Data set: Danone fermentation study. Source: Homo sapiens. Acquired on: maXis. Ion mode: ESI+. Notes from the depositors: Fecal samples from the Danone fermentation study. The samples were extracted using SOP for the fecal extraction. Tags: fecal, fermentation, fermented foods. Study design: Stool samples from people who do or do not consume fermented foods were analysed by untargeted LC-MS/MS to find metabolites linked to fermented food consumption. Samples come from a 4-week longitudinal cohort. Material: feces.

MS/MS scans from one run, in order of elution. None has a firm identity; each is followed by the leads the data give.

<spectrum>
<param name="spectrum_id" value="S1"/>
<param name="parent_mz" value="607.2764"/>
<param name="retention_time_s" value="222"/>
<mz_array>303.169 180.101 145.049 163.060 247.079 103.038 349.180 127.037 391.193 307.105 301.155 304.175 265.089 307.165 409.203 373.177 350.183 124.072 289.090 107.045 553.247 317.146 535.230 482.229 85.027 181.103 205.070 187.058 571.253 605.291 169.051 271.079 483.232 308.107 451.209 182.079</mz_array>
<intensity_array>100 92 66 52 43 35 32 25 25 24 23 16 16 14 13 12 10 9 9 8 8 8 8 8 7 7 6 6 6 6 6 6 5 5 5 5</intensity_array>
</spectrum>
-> The ion is C31H43O12+. A better scan would help confirm this.

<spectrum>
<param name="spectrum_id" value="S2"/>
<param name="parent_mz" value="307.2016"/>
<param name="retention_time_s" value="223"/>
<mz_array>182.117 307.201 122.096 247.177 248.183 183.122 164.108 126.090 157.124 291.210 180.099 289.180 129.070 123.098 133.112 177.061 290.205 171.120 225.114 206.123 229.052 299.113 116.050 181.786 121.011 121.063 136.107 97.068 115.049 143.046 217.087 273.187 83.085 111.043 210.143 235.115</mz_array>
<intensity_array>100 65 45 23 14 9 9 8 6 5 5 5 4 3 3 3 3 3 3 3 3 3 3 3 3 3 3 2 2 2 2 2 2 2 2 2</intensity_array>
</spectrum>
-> Likely formula C17H26N2O3 ([M+H]+, ion C17H27N2O3+). A better scan would help confirm this. Confidence 0.75.

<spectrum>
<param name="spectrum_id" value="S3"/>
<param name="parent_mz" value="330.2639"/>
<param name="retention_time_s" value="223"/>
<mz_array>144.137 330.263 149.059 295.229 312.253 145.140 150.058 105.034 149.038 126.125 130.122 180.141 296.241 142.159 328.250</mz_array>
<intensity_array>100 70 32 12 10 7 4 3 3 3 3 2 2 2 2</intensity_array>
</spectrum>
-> Likely formula C18H35NO4 ([M+H]+, ion C18H36NO4+). Confidence 0.86.

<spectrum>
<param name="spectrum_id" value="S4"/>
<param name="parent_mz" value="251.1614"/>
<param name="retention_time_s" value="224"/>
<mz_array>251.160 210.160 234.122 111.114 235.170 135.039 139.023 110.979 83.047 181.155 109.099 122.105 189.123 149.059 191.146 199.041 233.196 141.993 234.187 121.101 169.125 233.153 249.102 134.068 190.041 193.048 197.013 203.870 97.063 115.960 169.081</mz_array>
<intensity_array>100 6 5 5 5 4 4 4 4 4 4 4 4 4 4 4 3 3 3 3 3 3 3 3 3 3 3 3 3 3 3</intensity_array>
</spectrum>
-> Best ion formula, uncertain: C13H24NaO3+.

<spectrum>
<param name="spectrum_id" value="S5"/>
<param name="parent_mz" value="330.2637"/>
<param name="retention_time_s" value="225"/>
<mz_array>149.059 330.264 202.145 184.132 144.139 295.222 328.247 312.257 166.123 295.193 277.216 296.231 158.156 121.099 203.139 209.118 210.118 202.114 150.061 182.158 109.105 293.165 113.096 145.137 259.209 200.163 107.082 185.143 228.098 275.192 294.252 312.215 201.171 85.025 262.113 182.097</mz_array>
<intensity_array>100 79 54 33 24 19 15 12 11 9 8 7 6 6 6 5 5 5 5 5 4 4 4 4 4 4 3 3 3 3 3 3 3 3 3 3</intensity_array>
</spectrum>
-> The ion is C18H36NO4+.

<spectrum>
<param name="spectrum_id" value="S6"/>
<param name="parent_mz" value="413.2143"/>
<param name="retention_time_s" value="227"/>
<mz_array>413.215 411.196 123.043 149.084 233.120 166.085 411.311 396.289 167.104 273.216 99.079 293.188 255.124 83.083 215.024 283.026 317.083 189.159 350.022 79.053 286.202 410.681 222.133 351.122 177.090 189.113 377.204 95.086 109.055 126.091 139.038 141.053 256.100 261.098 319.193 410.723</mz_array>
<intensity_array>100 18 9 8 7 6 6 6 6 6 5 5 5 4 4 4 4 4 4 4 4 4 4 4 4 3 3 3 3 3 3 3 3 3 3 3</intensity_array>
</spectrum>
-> The ion is C19H34NaO8+. This ion alone may not settle the call.

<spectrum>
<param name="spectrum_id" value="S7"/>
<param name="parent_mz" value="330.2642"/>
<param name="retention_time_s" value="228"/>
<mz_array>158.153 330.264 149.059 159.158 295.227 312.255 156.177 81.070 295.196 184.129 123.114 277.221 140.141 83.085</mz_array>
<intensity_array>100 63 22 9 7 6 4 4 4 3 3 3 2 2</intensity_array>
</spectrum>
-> By mass alone: 158.153 C9H20NO+. Candidate ion formulas, none certain: C18H36NO4+, score 0.91. Top candidate: [M+H]+ of C18H35NO4.

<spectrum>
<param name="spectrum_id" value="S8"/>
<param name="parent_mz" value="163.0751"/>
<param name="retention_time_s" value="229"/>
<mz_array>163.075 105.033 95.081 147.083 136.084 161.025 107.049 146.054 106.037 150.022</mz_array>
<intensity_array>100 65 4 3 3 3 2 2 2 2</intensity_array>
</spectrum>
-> The ion is C10H11O2+. A better scan would help confirm this. Confidence 0.98.
Candidates, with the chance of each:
  Allyl benzoate, C=CCOC(=O)c1ccccc1 as [M+H]+ 34%
  Benzoylacetone, CC(=O)CC(=O)c1ccccc1 as [M+H]+ 10%
  3-hydroxypropyl benzoate, O=C(OCCCO)c1ccccc1 as [M+H-H2O]+ 5%
  none of these 51%

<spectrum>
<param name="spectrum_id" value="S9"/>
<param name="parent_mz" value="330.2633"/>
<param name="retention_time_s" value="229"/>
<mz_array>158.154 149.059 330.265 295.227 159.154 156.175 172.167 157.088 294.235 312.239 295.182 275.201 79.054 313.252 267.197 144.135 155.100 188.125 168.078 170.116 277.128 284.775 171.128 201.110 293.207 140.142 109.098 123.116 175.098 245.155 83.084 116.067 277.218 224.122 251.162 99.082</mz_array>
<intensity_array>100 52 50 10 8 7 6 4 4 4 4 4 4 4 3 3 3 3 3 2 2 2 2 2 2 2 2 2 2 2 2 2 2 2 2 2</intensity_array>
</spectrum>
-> The ion is C18H36NO4+. A better scan would help confirm this. Confidence 0.93.

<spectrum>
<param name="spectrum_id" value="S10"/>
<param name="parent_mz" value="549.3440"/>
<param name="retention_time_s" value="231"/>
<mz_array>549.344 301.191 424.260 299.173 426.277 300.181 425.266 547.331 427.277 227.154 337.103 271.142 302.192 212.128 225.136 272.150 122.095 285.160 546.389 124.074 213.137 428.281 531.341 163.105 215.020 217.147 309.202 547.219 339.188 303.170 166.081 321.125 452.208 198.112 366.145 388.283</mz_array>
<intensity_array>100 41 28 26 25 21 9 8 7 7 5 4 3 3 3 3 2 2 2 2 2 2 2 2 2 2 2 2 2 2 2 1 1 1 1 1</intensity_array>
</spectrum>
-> Likely formula C32H44N4O4 ([M+H]+, ion C32H45N4O4+). Class: Tetrapyrroles and derivatives. Confidence 0.92.

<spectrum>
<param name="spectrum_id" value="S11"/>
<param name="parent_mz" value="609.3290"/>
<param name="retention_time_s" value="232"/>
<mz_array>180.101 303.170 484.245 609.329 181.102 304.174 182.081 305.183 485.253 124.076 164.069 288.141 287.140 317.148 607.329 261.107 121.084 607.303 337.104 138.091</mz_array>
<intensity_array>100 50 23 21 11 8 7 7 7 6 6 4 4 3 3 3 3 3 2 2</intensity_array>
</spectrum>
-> Likely formula C33H44N4O7 ([M+H]+, ion C33H45N4O7+). Confidence 0.84.
Candidates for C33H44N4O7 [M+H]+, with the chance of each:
  CCC1=C(C)C(Cc2[nH]c(Cc3[nH]c(CC4NC(=O)C(C)=C4CCO)c(C)c3CCC(=O)O)c(CCC(=O)O)c2C)NC1=O 30%
  CC=C1C(=O)NC(Cc2[nH]c(Cc3[nH]c(=CC4NC(=O)C(C)C4CC)c(=CO)c3CCC(=O)O)c(CCC(=O)O)c2C)C1C 4%
  CCC1C(=O)NC(Cc2[nH]c(Cc3[nH]c(C=C4NC(=O)C(C)C4CC)c(C)c3CCC(=O)O)c(CCC(=O)O)c2C)C1=CO 4%
  none of these 62%

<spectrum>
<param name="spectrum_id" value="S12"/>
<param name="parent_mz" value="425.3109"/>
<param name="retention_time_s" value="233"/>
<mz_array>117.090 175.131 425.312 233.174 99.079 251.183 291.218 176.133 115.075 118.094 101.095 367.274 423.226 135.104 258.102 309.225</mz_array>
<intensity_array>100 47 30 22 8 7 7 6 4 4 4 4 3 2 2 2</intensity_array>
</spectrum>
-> Tentatively PPG (7), CC(O)COC(C)COC(C)COC(C)COC(C)COC(C)COC(C)CO (C21H44O8, [M+H]+). Confidence 0.66.
Candidates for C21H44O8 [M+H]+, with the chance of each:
  PPG (7), CC(O)COC(C)COC(C)COC(C)COC(C)COC(C)COC(C)CO 66%
  CC(O)COCC(C)OCC(C)OCC(C)OCC(C)OCC(C)OCC(C)O 7%
  OCCCOCCCOCCCOCCCOCCCOCCCOCCCO 6%
  none of these 21%

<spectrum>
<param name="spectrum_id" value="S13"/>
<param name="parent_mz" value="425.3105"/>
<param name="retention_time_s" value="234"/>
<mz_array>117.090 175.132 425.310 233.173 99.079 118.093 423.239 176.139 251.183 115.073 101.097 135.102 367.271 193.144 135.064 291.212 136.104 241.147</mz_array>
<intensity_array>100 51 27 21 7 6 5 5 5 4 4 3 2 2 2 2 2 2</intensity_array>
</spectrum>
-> Tentatively PPG (7), CC(O)COC(C)COC(C)COC(C)COC(C)COC(C)COC(C)CO (C21H44O8, [M+H]+). Confidence 0.66.
Candidates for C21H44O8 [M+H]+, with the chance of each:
  PPG (7), CC(O)COC(C)COC(C)COC(C)COC(C)COC(C)COC(C)CO 66%
  CC(O)COCC(C)OCC(C)OCC(C)OCC(C)OCC(C)OCC(C)O 7%
  OCCCOCCCOCCCOCCCOCCCOCCCOCCCO 6%
  none of these 21%

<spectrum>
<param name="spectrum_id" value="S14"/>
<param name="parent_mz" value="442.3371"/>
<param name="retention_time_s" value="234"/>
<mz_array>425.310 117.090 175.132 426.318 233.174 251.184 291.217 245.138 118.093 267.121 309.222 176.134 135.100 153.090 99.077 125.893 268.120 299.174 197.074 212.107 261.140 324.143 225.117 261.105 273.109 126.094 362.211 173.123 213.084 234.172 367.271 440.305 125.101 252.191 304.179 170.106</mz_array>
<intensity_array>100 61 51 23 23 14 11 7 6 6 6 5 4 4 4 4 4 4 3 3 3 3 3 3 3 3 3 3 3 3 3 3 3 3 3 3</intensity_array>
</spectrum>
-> Tentatively PPG (7), CC(O)COC(C)COC(C)COC(C)COC(C)COC(C)COC(C)CO or a related isomer (C21H44O8, [M+NH4]+). Confidence 0.57.
Candidates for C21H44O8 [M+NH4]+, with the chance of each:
  PPG (7), CC(O)COC(C)COC(C)COC(C)COC(C)COC(C)COC(C)CO 23%
  OCCCOCCCOCCCOCCCOCCCOCCCOCCCO 10%
  CC(O)COCC(C)OCC(C)OCC(C)OCC(C)OCC(C)OCC(C)O 5%
  none of these 62%

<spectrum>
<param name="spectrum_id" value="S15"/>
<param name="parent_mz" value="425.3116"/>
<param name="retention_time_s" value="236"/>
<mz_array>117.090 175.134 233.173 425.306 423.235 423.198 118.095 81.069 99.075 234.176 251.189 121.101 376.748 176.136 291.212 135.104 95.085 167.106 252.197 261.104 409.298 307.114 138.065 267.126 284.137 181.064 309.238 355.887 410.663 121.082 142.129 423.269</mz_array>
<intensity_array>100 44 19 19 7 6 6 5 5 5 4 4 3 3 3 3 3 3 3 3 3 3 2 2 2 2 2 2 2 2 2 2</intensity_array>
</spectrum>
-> Tentatively PPG (7), CC(O)COC(C)COC(C)COC(C)COC(C)COC(C)COC(C)CO (C21H44O8, [M+H]+). A better scan would help confirm this. Confidence 0.50.
Candidates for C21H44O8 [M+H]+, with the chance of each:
  PPG (7), CC(O)COC(C)COC(C)COC(C)COC(C)COC(C)COC(C)CO 50%
  CC(O)COCC(C)OCC(C)OCC(C)OCC(C)OCC(C)OCC(C)O 5%
  none of these 45%
